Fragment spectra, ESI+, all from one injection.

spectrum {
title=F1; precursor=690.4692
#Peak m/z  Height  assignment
104.1011  6.3
184.0741  100.0
185.0706  3.5
198.0878  3.0
199.0229  5.2  C8H7O6+
321.2528  4.6  C17H38O3P+
330.3320  3.6
343.0117  4.4
353.2709  4.0  C21H37O4+
367.1665  4.1
377.1759  2.9
406.4827  3.4
449.3225  4.3  C27H45O5+
486.1348  3.0
486.4556  2.9
494.2855  4.8  C23H45NO8P+
504.3588  3.5
512.2352  2.8
513.0936  4.1
521.7403  3.1
524.3713  2.9
564.6477  3.5
593.1249  3.5
640.0499  3.5
670.4694  3.8
677.5696  3.0
687.4294  3.1
690.4756  47.1  C36H69NO9P+ precursor
}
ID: Tentatively the lipid PS 30:0 (C36H70NO10P, [M+H-H2O]+). (p = 0.65). Observed at 311 s.

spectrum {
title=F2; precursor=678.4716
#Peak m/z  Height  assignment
101.9642  10.7
184.0737  100.0
282.9468  6.3
316.8250  7.2
342.1543  6.1
355.9489  4.2
396.7751  5.5
442.3663  6.1
469.7357  3.9
480.7338  4.4
505.3570  8.8
509.3190  5.3  C25H50O8P+
523.4866  4.4
543.3137  5.7
543.3474  9.6
560.3251  4.8
563.5441  7.0
577.8678  8.3
609.6667  4.8
612.7949  9.2
625.4508  4.4  C32H66O9P+ (C3H3N lost)
626.4195  6.6  C34H61NO7P+ (CH8O2 lost)
634.2567  6.6
639.4619  4.2  C33H68O9P+ (C2HN lost)
675.3695  5.0
676.3842  6.1
676.4653  7.0
678.4697  66.5
}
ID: Tentative composition C35H69NO9P+. (p = 0.55). Observed at 310 s.

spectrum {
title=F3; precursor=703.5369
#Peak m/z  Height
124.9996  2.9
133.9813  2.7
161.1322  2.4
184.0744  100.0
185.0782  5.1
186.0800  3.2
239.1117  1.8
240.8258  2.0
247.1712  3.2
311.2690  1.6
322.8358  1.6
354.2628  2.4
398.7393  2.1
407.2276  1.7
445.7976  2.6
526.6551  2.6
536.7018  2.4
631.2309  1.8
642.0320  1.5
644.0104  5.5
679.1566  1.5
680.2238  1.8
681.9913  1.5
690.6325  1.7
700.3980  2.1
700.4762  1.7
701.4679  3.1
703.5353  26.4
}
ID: Ion C38H76N2O7P+, likely [M+H]+ of C38H75N2O7P; structure open. Class: Glycerophospholipids. (p = 0.83). Observed at 307 s.

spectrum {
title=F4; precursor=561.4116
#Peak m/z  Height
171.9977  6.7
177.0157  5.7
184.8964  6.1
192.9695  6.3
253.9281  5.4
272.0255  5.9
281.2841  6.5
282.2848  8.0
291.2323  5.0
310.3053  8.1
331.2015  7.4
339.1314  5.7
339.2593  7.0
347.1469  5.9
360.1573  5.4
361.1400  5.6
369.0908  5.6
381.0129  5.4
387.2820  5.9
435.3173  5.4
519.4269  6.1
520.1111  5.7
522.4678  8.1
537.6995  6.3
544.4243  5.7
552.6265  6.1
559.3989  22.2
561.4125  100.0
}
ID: Tentative composition C32H58NaO6+. This scan alone may not settle the call. Observed at 321 s.

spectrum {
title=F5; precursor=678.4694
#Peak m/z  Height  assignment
184.0732  100.0  C5H15NO4P+
205.0465  4.5  C4H14O7P+
226.0939  7.7
250.2571  5.2
299.1414  4.2
328.0614  3.7
354.2255  5.7
364.0855  5.7
375.2677  3.7
382.8824  5.0
383.1281  4.2
394.0304  5.3
407.9632  5.3
458.9516  4.3
467.9523  3.3
506.9917  3.7
510.3889  4.8
520.3489  3.5
521.6389  3.5
527.1292  5.5
535.1140  2.8
563.3745  3.3
588.6299  3.8
599.3015  3.3
655.3660  6.0
665.1741  3.7
676.4501  10.3
678.4785  44.6  C35H69NO9P+ precursor
}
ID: Ion C35H69NO9P+, likely [M+H]+ of C35H68NO9P; structure open. Class: Glycerophospholipids. This scan alone may not settle the call. (p = 0.74). Observed at 310 s.

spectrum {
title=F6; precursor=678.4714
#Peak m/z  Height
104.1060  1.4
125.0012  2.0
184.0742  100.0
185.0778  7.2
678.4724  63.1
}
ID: Ion C35H69NO9P+, likely [M+H]+ of C35H68NO9P; structure open. Class: Glycerophospholipids. (p = 0.79). Observed at 318 s.

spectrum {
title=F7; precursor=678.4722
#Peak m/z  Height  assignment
86.0915  6.7
98.9831  5.0  H4O4P+
104.1136  8.7
159.8776  4.2
164.9208  5.2
184.0742  100.0
302.0244  4.4
322.8757  4.4
338.3332  4.9
344.3407  4.0
346.0037  4.2
349.2064  7.1
350.2685  4.2  C21H36NO3+
353.2829  6.4
359.6974  6.1
385.2856  4.2  C22H42O3P+
403.1550  4.9
423.7873  5.4
435.0795  4.7
499.9827  5.7
525.1874  5.4
535.2816  4.5
576.1494  4.9
583.4588  5.0
633.3176  4.4
633.4869  5.5
676.4695  4.2
678.4772  38.0  C35H69NO9P+ precursor
}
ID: Ion C35H69NO9P+, likely [M+H]+ of C35H68NO9P; structure open. Class: Glycerophospholipids. This scan alone may not settle the call. (p = 0.74). Observed at 311 s.

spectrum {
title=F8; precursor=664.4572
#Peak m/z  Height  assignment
124.9967  4.6
167.0374  4.9
179.1764  4.8
184.0711  100.0
227.9965  7.5
273.7923  4.4
309.1743  5.7
357.3293  4.9
365.2725  4.4
387.0108  4.4
447.3025  6.3
451.0460  4.6
452.7211  6.7
458.8691  4.4
476.1882  6.5
493.3902  7.8  C30H53O5+
495.2583  4.6
525.3814  4.3
527.3359  7.0  C25H52O9P+
547.2206  5.7
551.3325  4.6  C27H52O9P+
556.6229  4.4
582.6211  4.6
619.7927  6.5
622.0404  13.0
648.4870  4.8
662.4462  16.0
664.4573  86.2  C34H67NO9P+ precursor
}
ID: Tentative composition C34H67NO9P+. (p = 0.57). Observed at 310 s.

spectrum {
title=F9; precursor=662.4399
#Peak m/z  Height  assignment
117.9600  2.8
135.9826  2.2
184.0724  100.0  C5H15NO4P+
226.9530  3.0
228.2368  3.7
241.9606  3.1
243.2300  1.9
281.2409  2.0
343.2938  2.5
366.2920  3.6
366.6821  2.5
439.2067  3.4
449.1350  2.3
479.2449  2.2
495.9783  2.3
524.4009  3.2
557.2319  1.9
575.5872  2.0
597.5791  2.6
599.3834  2.5
604.2726  2.9
607.3997  1.9
618.3347  2.6
622.0389  2.1
640.2326  2.6
657.0125  2.0
659.3528  2.3
662.4424  47.1  C34H65NO9P+ precursor
}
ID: Tentative composition C34H65NO9P+. (p = 0.65). Observed at 305 s.

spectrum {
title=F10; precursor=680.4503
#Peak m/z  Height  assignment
86.0978  3.1
140.0134  2.8
149.9262  2.7
166.0580  4.1
184.0727  88.5  C5H15NO4P+
184.1797  2.2
184.9678  2.0
185.0765  10.1
212.0893  2.2
353.2856  3.6
374.1085  2.1
375.7596  2.7
377.7169  2.6
453.0916  2.5
501.3506  4.5
505.8219  3.1
565.2939  2.2
565.3662  2.3
578.1296  3.8
585.9881  3.6
600.9891  3.3
624.0519  2.7
638.2203  2.8
643.5157  2.9
676.4676  2.4
677.4543  5.9
678.4642  4.2
680.4529  100.0  C34H67NO10P+ precursor
}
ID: Tentative composition C34H67NO10P+. (p = 0.75). Observed at 304 s.

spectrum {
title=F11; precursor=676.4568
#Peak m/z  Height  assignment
184.0726  100.0  C5H15NO4P+
185.0742  6.9
186.0803  2.3
231.1100  2.5
294.9307  3.2
367.8095  2.0
378.8911  2.4
413.3369  2.1
449.8114  3.0
470.0090  2.5
524.6230  2.2
533.1125  3.4
563.3641  3.0
563.8810  3.4
578.9598  3.1
583.0236  2.2
606.0473  2.3
616.2087  3.4
616.3513  2.4
633.1050  2.1
634.2995  2.7
643.0222  2.2
643.2198  3.5
673.2346  3.5
674.3798  3.4
674.4369  28.8
674.9517  4.1
676.4585  76.4  C35H67NO9P+ precursor
}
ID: Tentative composition C35H67NO9P+. Observed at 300 s.

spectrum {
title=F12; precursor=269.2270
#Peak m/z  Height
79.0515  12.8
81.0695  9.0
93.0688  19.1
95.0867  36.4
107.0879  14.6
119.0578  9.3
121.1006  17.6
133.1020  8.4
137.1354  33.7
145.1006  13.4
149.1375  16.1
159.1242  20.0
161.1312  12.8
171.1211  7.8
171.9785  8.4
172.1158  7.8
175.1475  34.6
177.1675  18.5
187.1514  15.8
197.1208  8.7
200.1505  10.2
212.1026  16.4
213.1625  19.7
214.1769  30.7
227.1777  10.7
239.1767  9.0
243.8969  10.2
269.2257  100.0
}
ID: Tentative composition C20H29+. Observed at 313 s.

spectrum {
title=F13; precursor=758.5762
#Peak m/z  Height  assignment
166.0626  5.7  C5H13NO3P+
184.0744  100.0
221.1443  4.6
250.8571  3.6
274.0953  4.0
305.0074  3.7
307.1060  5.7
337.2345  6.3  C20H33O4+
351.2384  3.0
359.1569  2.8
402.7115  4.8
421.2827  5.8
484.2068  2.5
484.8921  2.5
559.6437  3.4
574.7114  4.9
581.1882  5.4
589.8419  3.1
648.6058  3.6
713.2552  4.2
733.5121  3.1
755.3443  4.3
755.3824  3.3
756.4482  3.0
758.5757  44.1  C42H81NO8P+ precursor
}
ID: Probably PC 34:2, C42H80NO8P, as [M+H]+. This scan alone may not settle the call. (p = 0.85). Observed at 300 s.

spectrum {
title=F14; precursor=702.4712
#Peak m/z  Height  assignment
153.0009  6.1
184.0731  100.0  C5H15NO4P+
196.9776  5.4
265.2218  4.4
313.2742  5.6  C19H37O3+
324.1103  5.2
351.7363  5.7
364.8902  5.6
373.0828  8.8
429.8338  5.7
439.4562  4.6  C29H59O2+
501.2778  4.9
508.4875  9.1  C36H62N+
529.1904  5.4
534.4727  5.6  C30H64NO6+
592.2457  5.4
641.3812  10.3
642.3859  5.4
644.0216  4.7
657.2526  5.1
658.2178  6.7
659.5325  4.9
664.1981  5.4
669.2685  4.9
678.5945  4.7
683.7449  6.2
700.4583  7.3
702.4681  32.5  C37H69NO9P+ precursor
}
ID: Probably PS 31:1, C37H70NO10P, as [M+H-H2O]+. (p = 0.75). Observed at 321 s.

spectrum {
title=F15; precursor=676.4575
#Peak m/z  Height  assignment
184.0721  100.0  C5H15NO4P+
185.0747  6.6
251.8940  5.6
291.1885  3.5
294.1606  5.6
377.7769  3.1
380.9875  4.4
385.2853  5.5  C22H42O3P+
421.1109  4.6
425.6872  3.2
453.2673  3.7
494.3879  2.8
496.3451  4.2
503.2989  3.8
505.6693  3.4
512.9373  5.8
526.7970  4.1
529.9468  5.1
533.3665  4.1
546.3666  3.4
590.6635  3.7
611.6004  3.4
650.9754  5.2
658.2859  3.4
659.2547  5.8
673.1794  3.0
674.4329  6.8
676.4542  76.9  C35H67NO9P+ precursor
}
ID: Tentatively the lipid PS 29:0 (C35H68NO10P, [M+H-H2O]+). (p = 0.64). Observed at 301 s.

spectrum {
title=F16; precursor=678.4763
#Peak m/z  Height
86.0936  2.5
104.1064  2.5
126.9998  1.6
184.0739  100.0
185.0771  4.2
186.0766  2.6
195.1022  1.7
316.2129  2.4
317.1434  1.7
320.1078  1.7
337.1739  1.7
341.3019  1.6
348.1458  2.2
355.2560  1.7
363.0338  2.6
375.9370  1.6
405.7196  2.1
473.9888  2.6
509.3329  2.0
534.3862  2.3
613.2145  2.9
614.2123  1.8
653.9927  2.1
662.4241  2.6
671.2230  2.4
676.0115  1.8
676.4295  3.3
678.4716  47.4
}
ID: Tentatively the lipid PC 27:1;O (C35H68NO9P, [M+H]+). (p = 0.67). Observed at 316 s.

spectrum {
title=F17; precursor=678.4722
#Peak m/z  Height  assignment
104.1057  1.9
121.0181  2.6
125.0004  3.2
163.9114  2.2
175.0927  2.8
184.0733  100.0  C5H15NO4P+
185.0777  5.1
187.0057  2.2
204.0879  1.7
326.8016  2.4
346.0226  1.7
351.1451  2.0
353.2829  4.7
397.2326  1.8
398.0247  2.0
435.3369  1.6
481.2125  1.6
492.2446  1.5
524.3687  3.4
525.2542  1.6
539.7869  1.5
563.2917  2.6
567.3378  1.5
569.5912  1.5
576.5974  2.4
592.0861  2.1
676.1271  1.6
678.4708  74.7  C35H69NO9P+ precursor
}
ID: Ion C35H69NO9P+, likely [M+H]+ of C35H68NO9P; structure open. Class: Glycerophospholipids. (p = 0.75). Observed at 316 s.

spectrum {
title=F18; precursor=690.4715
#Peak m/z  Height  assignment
184.0746  100.0
185.0682  10.7
186.0764  8.2
225.9939  7.6
230.0443  9.0
240.9825  10.1
298.7381  7.9
299.2605  7.0
324.8062  10.1
357.9106  9.9
377.1547  10.4
383.1233  6.2
391.1971  9.3
401.0352  9.9
404.3040  9.0  C21H42NO6+
429.2990  7.3  C20H46O7P+
480.1451  7.9
503.3681  17.2
522.9006  8.5
603.0290  6.5
609.1909  9.0
631.2409  7.9
636.4308  7.3  C32H63NO9P+ (C4H6 lost)
686.4505  7.3
687.4406  17.5
687.4919  7.0
688.4050  8.5
690.4780  47.3  C36H69NO9P+ precursor
}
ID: Probably PS 30:0, C36H70NO10P, as [M+H-H2O]+. (p = 0.75). Observed at 310 s.

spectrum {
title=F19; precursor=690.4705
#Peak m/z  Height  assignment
184.0742  100.0
231.0342  3.8
247.0278  3.2
260.9897  5.8
315.2300  3.5
351.8318  3.5
353.2516  5.5
358.1497  3.8
361.1684  7.9
405.0387  4.7
411.1702  5.5
437.1674  3.8
449.3174  3.8
491.1001  4.1
503.3843  4.4  C28H56O5P+
505.1045  3.8
506.3487  4.3
513.2504  3.7
531.8796  3.5
607.6639  3.4
624.5996  4.1
629.5944  3.5
636.0443  4.3
636.5095  4.0
640.6729  4.9
643.1654  3.7
688.4713  4.4
690.4694  61.3  C36H69NO9P+ precursor
}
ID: Probably PS 30:0, C36H70NO10P, as [M+H-H2O]+. (p = 0.75). Observed at 312 s.

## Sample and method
Organism: Homo sapiens
Acquired on: maXis
Preparation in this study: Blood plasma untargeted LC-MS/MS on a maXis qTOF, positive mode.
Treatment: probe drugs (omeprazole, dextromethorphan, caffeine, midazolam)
Material: blood plasma
Clinical group: after antibiotics
Time: 480 min after dosing
Title: INN - Drug Metabolism Blood
Keywords: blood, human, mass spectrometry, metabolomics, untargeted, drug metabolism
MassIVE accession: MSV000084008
